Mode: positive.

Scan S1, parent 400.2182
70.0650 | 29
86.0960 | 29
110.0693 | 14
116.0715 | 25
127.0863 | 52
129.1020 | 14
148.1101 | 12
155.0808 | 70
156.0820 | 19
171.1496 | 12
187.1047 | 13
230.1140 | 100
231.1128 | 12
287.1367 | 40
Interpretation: Ion C17H30N5O6+, likely [M+H]+ of C17H29N5O6; structure open. Estimated probability 0.89. Elutes at 178 s.
Assigned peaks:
70.0650 C4H8N+
86.0960 C5H12N+
116.0715 C5H10NO2+
127.0863 C6H11N2O+
129.1020 C6H13N2O+
155.0808 C7H11N2O2+
171.1496 C9H19N2O+
230.1140 C9H16N3O4+
Structure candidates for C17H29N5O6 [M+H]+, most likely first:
CC(C)CC(N)C(=O)NCC(=O)N1CCCC1C(=O)NCC(=O)NCC(=O)O, p=11%
CCC(C)C(N)C(=O)NCC(=O)N1CCCC1C(=O)NCC(=O)NCC(=O)O (in silico), p=5%
other, p=84%

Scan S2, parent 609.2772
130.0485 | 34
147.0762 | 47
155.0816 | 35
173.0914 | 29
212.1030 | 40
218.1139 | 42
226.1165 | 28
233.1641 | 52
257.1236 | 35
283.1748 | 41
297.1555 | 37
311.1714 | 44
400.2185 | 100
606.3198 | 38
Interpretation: Small ions: 173.0914 C7H13N2O3+, 155.0816 C7H11N2O2+, 147.0762 C5H11N2O3+. No confident formula. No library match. Elutes at 201 s.

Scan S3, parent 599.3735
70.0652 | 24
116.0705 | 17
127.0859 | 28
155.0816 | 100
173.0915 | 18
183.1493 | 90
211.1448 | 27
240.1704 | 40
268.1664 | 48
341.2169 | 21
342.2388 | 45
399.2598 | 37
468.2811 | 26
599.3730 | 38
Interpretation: Ion formula probably C28H51N6O8+. Another ion of the same compound would help confirm this. Estimated probability 0.51. Elutes at 228 s.
Assigned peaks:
70.0652 C4H8N+
116.0705 C5H10NO2+
127.0859 C6H11N2O+
155.0816 C7H11N2O2+
173.0915 C7H13N2O3+
183.1493 C10H19N2O+
211.1448 C11H19N2O2+
240.1704 C12H22N3O2+
268.1664 C13H22N3O3+
341.2169 C15H33O8+
342.2388 C17H32N3O4+
399.2598 C19H35N4O5+
468.2811 C22H38N5O6+
599.3730 C28H51N6O8+ precursor

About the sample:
Sample origin: Acinonyx jubatus
Mass spectrometer: maXis
Time: Pre-transition
Treatment: diet change to new meat diet
Method: C18 positive ESI maXis
Material: feces
Health: healthy
Data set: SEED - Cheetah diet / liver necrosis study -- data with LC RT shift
